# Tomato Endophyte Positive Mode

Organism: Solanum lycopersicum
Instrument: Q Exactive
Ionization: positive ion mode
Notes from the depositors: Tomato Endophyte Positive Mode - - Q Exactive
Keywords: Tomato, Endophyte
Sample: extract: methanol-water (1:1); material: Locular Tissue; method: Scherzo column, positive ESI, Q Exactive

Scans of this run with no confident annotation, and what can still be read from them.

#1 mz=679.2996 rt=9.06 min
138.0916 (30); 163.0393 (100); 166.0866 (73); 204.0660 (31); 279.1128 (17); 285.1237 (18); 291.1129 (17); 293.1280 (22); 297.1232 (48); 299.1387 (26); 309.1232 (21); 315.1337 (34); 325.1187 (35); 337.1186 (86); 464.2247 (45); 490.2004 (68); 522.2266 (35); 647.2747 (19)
[M+H]+ of C35H42N4O10; best candidate, uncertain: Hv-NCC-1, COC(=O)C1C(=O)c2c([nH]c(Cc3[nH]c(C=O)c(C)c3CCO)c2C)C1c1[nH]c(CC2NC(=O)C(C(O)CO)=C2C)c(C)c1CCC(=O)O. Likely class: Tetrapyrroles and derivatives. (p = 0.58).
Peak assignments: 138.0916 C8H12NO+ | 163.0393 C9H7O3+ | 166.0866 C9H12NO2+ | 204.0660 C11H10NO3+ | 279.1128 C17H15N2O2+ | 285.1237 C16H17N2O3+ | 291.1129 C18H15N2O2+ | 293.1280 C18H17N2O2+ | 297.1232 C17H17N2O3+ | 299.1387 C17H19N2O3+ | 309.1232 C18H17N2O3+ | 315.1337 C17H19N2O4+ | 325.1187 C18H17N2O4+ | 337.1186 C19H17N2O4+ | 490.2004 C32H28NO4+ loss of C3H15N3O6 | 647.2747 C34H39N4O9+ loss of CH4O
Structure candidates for C35H42N4O10 [M+H]+, most likely first: Hv-NCC-1, COC(=O)C1C(=O)c2c([nH]c(Cc3[nH]c(C=O)c(C)c3CCO)c2C)C1c1[nH]c(CC2NC(=O)C(C(O)CO)=C2C)c(C)c1CCC(=O)O, p=0.58 | none of these, p=0.42

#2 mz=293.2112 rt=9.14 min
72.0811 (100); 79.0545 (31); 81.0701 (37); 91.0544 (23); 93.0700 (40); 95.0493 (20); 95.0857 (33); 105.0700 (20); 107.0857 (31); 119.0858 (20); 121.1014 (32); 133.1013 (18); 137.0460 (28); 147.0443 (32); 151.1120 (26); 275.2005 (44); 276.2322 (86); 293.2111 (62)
Ion formula C18H29O3+; adduct and structure open. (p = 1.00).
Peak assignments: 79.0545 C6H7+ | 81.0701 C6H9+ | 91.0544 C7H7+ | 93.0700 C7H9+ | 95.0493 C6H7O+ loss of C12H22O2 | 95.0857 C7H11+ loss of C11H18O3 | 105.0700 C8H9+ loss of C10H20O3 | 107.0857 C8H11+ loss of C10H18O3 | 119.0858 C9H11+ loss of C9H18O3 | 121.1014 C9H13+ loss of C9H16O3 | 133.1013 C10H13+ loss of C8H16O3 | 147.0443 C9H7O2+ loss of C9H22O | 151.1120 C10H15O+ loss of C8H14O2 | 275.2005 C18H27O2+ loss of H2O | 293.2111 C18H29O3+ precursor

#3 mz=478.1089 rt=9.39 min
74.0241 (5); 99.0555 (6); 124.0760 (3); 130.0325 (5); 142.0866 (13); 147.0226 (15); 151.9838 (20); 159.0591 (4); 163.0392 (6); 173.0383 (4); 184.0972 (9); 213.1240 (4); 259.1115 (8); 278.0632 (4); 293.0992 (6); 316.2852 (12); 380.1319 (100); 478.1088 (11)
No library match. Formula: undetermined. Neutral losses: H3PO4 to 380.1319. By mass alone: 142.0866 C7H12NO2+, 99.0555 C4H7N2O+.

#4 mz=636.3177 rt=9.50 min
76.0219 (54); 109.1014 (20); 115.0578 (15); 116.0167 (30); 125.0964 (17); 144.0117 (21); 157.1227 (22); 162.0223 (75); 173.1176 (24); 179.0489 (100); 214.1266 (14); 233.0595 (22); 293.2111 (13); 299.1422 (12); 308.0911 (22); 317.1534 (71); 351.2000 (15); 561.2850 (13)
C28H50N3O11S+; most likely C28H49N3O11S as [M+H]+. No structure assigned. Likely class: Carboxylic acids and derivatives. (p = 0.76).
Peak assignments: 76.0219 C2H6NS+ | 109.1014 C8H13+ | 115.0578 C6H11S+ | 116.0167 C4H6NOS+ | 125.0964 C8H13O+ | 144.0117 C5H6NO2S+ | 157.1227 C9H17O2+ | 162.0223 C5H8NO3S+ | 173.1176 C9H17O3+ | 214.1266 C11H20NOS+ | 293.2111 C18H29O3+ | 351.2000 C20H31O3S+ | 561.2850 C26H45N2O9S+ loss of C2H5NO2

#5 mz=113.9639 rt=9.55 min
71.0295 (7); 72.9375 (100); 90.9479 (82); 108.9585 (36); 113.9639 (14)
Likely iron adduct ion: FeC2H4NO+. (p = 0.97)

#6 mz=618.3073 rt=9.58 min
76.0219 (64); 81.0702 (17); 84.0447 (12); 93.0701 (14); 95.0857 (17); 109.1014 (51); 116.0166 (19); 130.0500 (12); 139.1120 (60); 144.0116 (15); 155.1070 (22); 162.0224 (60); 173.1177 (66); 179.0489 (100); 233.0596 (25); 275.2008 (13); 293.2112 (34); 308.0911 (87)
C28H48N3O10S+; most likely C28H47N3O10S as [M+H]+. No structure assigned. Likely class: Carboxylic acids and derivatives. (p = 0.71).
Peak assignments: 76.0219 C2H6NS+ | 81.0702 C6H9+ | 84.0447 C4H6NO+ | 93.0701 C7H9+ | 95.0857 C7H11+ | 109.1014 C8H13+ | 116.0166 C4H6NOS+ | 130.0500 C5H8NO3+ | 139.1120 C9H15O+ | 144.0116 C5H6NO2S+ | 155.1070 C9H15O2+ | 162.0224 C5H8NO3S+ | 173.1177 C9H17O3+ | 275.2008 C18H27O2+ | 293.2112 C18H29O3+

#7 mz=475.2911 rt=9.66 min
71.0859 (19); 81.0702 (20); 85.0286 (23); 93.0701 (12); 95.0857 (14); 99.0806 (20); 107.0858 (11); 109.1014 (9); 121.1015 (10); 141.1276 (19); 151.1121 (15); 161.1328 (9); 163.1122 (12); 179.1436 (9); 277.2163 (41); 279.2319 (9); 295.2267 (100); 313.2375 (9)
Best ion formula, uncertain: C24H43O9+. (p = 0.76).
Peak assignments: 71.0859 C5H11+ | 81.0702 C6H9+ | 85.0286 C4H5O2+ | 93.0701 C7H9+ | 95.0857 C7H11+ | 99.0806 C6H11O+ | 107.0858 C8H11+ | 109.1014 C8H13+ | 121.1015 C9H13+ | 141.1276 C9H17O+ | 151.1121 C10H15O+ | 161.1328 C12H17+ | 163.1122 C11H15O+ | 179.1436 C12H19O+ | 277.2163 C18H29O2+ loss of C6H14O7 | 279.2319 C18H31O2+ loss of C6H12O7 | 295.2267 C18H31O3+ loss of C6H12O6 | 313.2375 C18H33O4+ loss of C6H10O5

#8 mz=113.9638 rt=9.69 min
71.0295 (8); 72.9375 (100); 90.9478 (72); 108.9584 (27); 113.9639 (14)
Likely iron adduct ion: FeC2H4NO+. (p = 0.97)

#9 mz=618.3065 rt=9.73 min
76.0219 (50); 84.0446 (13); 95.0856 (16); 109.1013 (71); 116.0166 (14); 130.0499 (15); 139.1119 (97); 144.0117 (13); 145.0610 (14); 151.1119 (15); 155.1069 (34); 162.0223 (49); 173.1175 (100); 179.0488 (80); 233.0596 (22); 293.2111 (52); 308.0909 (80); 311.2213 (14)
C28H48N3O10S+; most likely C28H47N3O10S as [M+H]+. No structure assigned. Likely class: Carboxylic acids and derivatives. (p = 0.71).
Peak assignments: 76.0219 C2H6NS+ | 84.0446 C4H6NO+ | 95.0856 C7H11+ | 109.1013 C8H13+ | 116.0166 C4H6NOS+ | 130.0499 C5H8NO3+ | 139.1119 C9H15O+ | 144.0117 C5H6NO2S+ | 145.0610 C5H9N2O3+ | 151.1119 C10H15O+ | 155.1069 C9H15O2+ | 162.0223 C5H8NO3S+ | 173.1175 C9H17O3+ | 293.2111 C18H29O3+ | 311.2213 C18H31O4+

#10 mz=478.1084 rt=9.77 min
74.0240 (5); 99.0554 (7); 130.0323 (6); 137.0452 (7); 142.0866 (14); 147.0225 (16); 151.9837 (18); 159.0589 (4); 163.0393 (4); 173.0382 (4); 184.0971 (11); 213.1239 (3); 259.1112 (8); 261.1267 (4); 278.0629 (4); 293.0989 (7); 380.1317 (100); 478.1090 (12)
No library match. Formula: undetermined. Neutral losses: H3PO4 to 380.1317. By mass alone: 142.0866 C7H12NO2+, 99.0554 C4H7N2O+.

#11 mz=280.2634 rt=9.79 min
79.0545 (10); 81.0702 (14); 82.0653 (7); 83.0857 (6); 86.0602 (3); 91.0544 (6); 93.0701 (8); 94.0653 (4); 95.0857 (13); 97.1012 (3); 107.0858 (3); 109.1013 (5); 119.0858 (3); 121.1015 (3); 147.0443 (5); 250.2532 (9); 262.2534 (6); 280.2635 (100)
A weak lead: SPB 18:2;O2, C18H35NO2, [M+H-H2O]+. (p = 0.61).
Peak assignments: 79.0545 C6H7+ | 81.0702 C6H9+ loss of C12H25NO | 82.0653 C5H8N+ loss of C13H26O | 83.0857 C6H11+ loss of C12H23NO | 86.0602 C4H8NO+ loss of C14H26 | 91.0544 C7H7+ loss of C11H27NO | 93.0701 C7H9+ loss of C11H25NO | 94.0653 C6H8N+ loss of C12H26O | 95.0857 C7H11+ loss of C11H23NO | 97.1012 C7H13+ loss of C11H21NO | 107.0858 C8H11+ loss of C10H23NO | 109.1013 C8H13+ loss of C10H21NO | 119.0858 C9H11+ loss of C9H23NO | 121.1015 C9H13+ loss of C9H21NO | 250.2532 C17H32N+ loss of CH2O | 262.2534 C18H32N+ loss of H2O | 280.2635 C18H34NO+ precursor

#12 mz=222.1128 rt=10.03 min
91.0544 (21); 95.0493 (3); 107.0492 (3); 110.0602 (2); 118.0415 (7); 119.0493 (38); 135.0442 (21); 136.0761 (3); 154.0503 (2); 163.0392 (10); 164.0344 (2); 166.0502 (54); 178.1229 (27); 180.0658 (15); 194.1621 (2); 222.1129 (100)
C12H16NO3+; most likely C12H15NO3 as [M+H]+. No structure assigned. (p = 0.78).
Peak assignments: 91.0544 C7H7+ loss of C5H9NO3 | 95.0493 C6H7O+ loss of C6H9NO2 | 107.0492 C7H7O+ loss of C5H9NO2 | 118.0415 C8H6O+• | 119.0493 C8H7O+ loss of C4H9NO2 | 135.0442 C8H7O2+ loss of C4H9NO | 136.0761 C8H10NO+ loss of C4H6O2 | 154.0503 C7H8NO3+ loss of C5H8 | 163.0392 C9H7O3+ loss of C3H9N | 164.0344 C8H6NO3+ loss of C4H10 | 166.0502 C8H8NO3+ loss of C4H8 | 178.1229 C11H16NO+ loss of CO2 | 180.0658 C9H10NO3+ loss of C3H6 | 222.1129 C12H16NO3+ precursor

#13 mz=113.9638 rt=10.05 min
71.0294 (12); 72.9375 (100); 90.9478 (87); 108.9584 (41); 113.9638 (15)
Likely iron adduct ion: FeC2H4NO+. (p = 0.97)

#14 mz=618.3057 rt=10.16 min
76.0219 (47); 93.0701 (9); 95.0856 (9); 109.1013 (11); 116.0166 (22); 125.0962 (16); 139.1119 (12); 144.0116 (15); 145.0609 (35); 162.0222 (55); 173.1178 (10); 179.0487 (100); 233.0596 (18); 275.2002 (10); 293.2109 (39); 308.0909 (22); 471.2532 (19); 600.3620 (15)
Best ion formula, uncertain: C28H48N3O10S+. (p = 0.56).
Peak assignments: 76.0219 C2H6NS+ | 93.0701 C7H9+ | 95.0856 C7H11+ | 109.1013 C8H13+ | 116.0166 C4H6NOS+ | 125.0962 C8H13O+ | 139.1119 C9H15O+ | 144.0116 C5H6NO2S+ | 145.0609 C5H9N2O3+ | 162.0222 C5H8NO3S+ | 173.1178 C9H17O3+ | 275.2002 C18H27O2+ | 293.2109 C18H29O3+ | 471.2532 C23H39N2O6S+ loss of C5H9NO4

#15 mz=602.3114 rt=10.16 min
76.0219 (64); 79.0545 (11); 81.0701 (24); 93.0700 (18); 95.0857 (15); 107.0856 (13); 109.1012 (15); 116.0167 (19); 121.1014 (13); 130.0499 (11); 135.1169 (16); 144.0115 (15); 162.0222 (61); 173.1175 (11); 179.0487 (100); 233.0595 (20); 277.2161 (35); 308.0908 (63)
C28H48N3O9S+; most likely C28H47N3O9S as [M+H]+. No structure assigned. Likely class: Carboxylic acids and derivatives. (p = 0.72).
Peak assignments: 76.0219 C2H6NS+ | 79.0545 C6H7+ | 81.0701 C6H9+ | 93.0700 C7H9+ | 95.0857 C7H11+ | 107.0856 C8H11+ | 109.1012 C8H13+ | 116.0167 C4H6NOS+ | 121.1014 C9H13+ | 130.0499 C5H8NO3+ | 135.1169 C10H15+ | 144.0115 C5H6NO2S+ | 162.0222 C5H8NO3S+ | 173.1175 C9H17O3+ | 277.2161 C18H29O2+ | 308.0908 C10H18N3O6S+
Structure candidates for C28H47N3O9S [M+H]+, most likely first: CCCCCC(=O)CC(C=CCCCCCCCC(=O)O)SCC(NC(=O)CCC(N)C(=O)O)C(=O)NCC(=O)O (in silico), p=0.06 | CCCCCC=CC(CC(=O)CCCCCCCC(=O)O)SCC(NC(=O)CCC(N)C(=O)O)C(=O)NCC(=O)O (in silico), p=0.06 | none of these, p=0.88

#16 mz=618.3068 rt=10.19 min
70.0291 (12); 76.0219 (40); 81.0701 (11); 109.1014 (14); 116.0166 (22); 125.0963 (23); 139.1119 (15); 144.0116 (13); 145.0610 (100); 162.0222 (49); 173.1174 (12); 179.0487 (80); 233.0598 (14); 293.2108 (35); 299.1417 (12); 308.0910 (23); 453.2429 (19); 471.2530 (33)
Best ion formula, uncertain: C28H48N3O10S+. (p = 0.56).
Peak assignments: 70.0291 C3H4NO+ | 76.0219 C2H6NS+ | 81.0701 C6H9+ | 109.1014 C8H13+ | 116.0166 C4H6NOS+ | 125.0963 C8H13O+ | 139.1119 C9H15O+ | 144.0116 C5H6NO2S+ | 145.0610 C5H9N2O3+ | 162.0222 C5H8NO3S+ | 173.1174 C9H17O3+ | 293.2108 C18H29O3+ | 453.2429 C23H37N2O5S+ loss of C5H11NO5 | 471.2530 C23H39N2O6S+ loss of C5H9NO4

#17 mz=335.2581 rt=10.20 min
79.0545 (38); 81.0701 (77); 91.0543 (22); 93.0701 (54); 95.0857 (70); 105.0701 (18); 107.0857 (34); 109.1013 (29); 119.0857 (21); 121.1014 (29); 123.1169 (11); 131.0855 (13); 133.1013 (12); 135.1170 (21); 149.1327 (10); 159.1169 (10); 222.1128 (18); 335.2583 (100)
A weak lead: MG 18:3, C21H36O4, [M+H-H2O]+. (p = 0.69).
Peak assignments: 79.0545 C6H7+ | 81.0701 C6H9+ | 91.0543 C7H7+ | 93.0701 C7H9+ | 95.0857 C7H11+ | 105.0701 C8H9+ | 107.0857 C8H11+ | 109.1013 C8H13+ | 119.0857 C9H11+ | 121.1014 C9H13+ | 123.1169 C9H15+ | 131.0855 C10H11+ | 133.1013 C10H13+ | 135.1170 C10H15+ | 149.1327 C11H17+ loss of C10H18O3 | 159.1169 C12H15+ loss of C9H20O3 | 335.2583 C21H35O3+ precursor

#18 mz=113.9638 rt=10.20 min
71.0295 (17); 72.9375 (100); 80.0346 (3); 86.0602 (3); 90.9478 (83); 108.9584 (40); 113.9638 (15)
Likely iron adduct ion: FeC2H4NO+. (p = 0.97)

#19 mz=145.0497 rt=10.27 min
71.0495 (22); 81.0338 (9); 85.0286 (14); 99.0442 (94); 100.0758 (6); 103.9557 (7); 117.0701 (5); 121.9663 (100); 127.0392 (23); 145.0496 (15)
Ion formula C6H9O4+; adduct and structure open. (p = 1.00).
Peak assignments: 71.0495 C4H7O+ loss of C2H2O3 | 81.0338 C5H5O+ loss of CH2O2 + H2O | 85.0286 C4H5O2+ loss of C2H4O2 | 99.0442 C5H7O2+ loss of CH2O2 | 127.0392 C6H7O3+ loss of H2O | 145.0496 C6H9O4+ precursor

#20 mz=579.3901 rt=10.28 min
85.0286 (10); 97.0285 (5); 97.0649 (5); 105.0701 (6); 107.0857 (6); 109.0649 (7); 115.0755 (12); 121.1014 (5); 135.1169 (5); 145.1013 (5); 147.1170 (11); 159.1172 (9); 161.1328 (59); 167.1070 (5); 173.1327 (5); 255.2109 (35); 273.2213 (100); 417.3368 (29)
Likely Timosaponin a1, CC1CCC2(OC1)OC1CC3C4CCC5CC(OC6OC(CO)C(O)C(O)C6O)CCC5(C)C4CCC3(C)C1C2C or a close isomer (C33H54O8, [M+H]+). (p = 0.80).
Peak assignments: 85.0286 C4H5O2+ | 97.0285 C5H5O2+ | 97.0649 C6H9O+ | 105.0701 C8H9+ | 107.0857 C8H11+ | 109.0649 C7H9O+ | 115.0755 C6H11O2+ | 121.1014 C9H13+ | 135.1169 C10H15+ | 145.1013 C11H13+ | 147.1170 C11H15+ | 159.1172 C12H15+ | 161.1328 C12H17+ | 167.1070 C10H15O2+ | 173.1327 C13H17+ | 255.2109 C19H27+ | 273.2213 C19H29O+ | 417.3368 C27H45O3+ loss of C6H10O5
Structure candidates, most likely first: Timosaponin a1, CC1CCC2(OC1)OC1CC3C4CCC5CC(OC6OC(CO)C(O)C(O)C6O)CCC5(C)C4CCC3(C)C1C2C as [M+H]+, p=0.06 | Asparagoside B, CC(CCC1(O)OC2CC3C4CCC5CC(O)CCC5(C)C4CCC3(C)C2C1C)COC1OC(CO)C(O)C(O)C1O as [M+H-H2O]+, p=0.04 | CC1CCC2(OC1)OC1CC3C4CCC5CC(OC(O)C(O)=C(O)C(O)CCO)CCC5(C)C4CCC3(C)C1C2C as [M+H]+, p=0.04 | none of these, p=0.86

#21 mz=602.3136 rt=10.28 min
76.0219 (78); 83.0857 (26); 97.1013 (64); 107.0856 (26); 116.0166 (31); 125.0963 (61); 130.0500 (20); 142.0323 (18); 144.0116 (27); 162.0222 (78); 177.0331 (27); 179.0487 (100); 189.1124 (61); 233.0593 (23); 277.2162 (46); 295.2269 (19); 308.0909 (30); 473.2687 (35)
C28H48N3O9S+; most likely C28H47N3O9S as [M+H]+. No structure assigned. Likely class: Carboxylic acids and derivatives. (p = 0.80).
Peak assignments: 76.0219 C2H6NS+ | 83.0857 C6H11+ | 97.1013 C7H13+ | 107.0856 C8H11+ | 116.0166 C4H6NOS+ | 125.0963 C8H13O+ | 130.0500 C5H8NO3+ | 142.0323 C6H8NOS+ | 144.0116 C5H6NO2S+ | 162.0222 C5H8NO3S+ | 189.1124 C9H17O4+ | 277.2162 C18H29O2+ | 295.2269 C18H31O3+ | 473.2687 C23H41N2O6S+ loss of C5H7NO3

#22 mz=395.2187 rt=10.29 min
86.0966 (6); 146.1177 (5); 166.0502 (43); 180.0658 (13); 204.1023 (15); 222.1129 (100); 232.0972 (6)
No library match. Ranked ion formulas (unconfirmed): C20H31N2O6+, score 0.41. By mass alone: 86.0966 C5H12N+.

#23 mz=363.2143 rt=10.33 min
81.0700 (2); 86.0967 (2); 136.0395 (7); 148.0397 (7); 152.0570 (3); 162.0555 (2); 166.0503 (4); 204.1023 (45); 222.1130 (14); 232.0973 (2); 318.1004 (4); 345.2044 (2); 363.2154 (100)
Best ion formula, uncertain: C19H32NaO5+. This ion alone may not settle the call.

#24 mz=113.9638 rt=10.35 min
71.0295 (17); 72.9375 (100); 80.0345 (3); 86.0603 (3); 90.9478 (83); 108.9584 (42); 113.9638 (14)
Likely iron adduct ion: FeC2H4NO+. (p = 0.97)

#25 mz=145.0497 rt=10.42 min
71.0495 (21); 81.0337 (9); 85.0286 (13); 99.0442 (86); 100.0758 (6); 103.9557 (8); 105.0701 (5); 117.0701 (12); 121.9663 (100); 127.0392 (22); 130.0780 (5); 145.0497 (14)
Ion formula C6H9O4+; adduct and structure open. May be an in-source fragment. (p = 1.00).
Peak assignments: 71.0495 C4H7O+ loss of C2H2O3 | 81.0337 C5H5O+ loss of CH2O2 + H2O | 85.0286 C4H5O2+ loss of C2H4O2 | 99.0442 C5H7O2+ loss of CH2O2 | 127.0392 C6H7O3+ loss of H2O | 145.0497 C6H9O4+ precursor
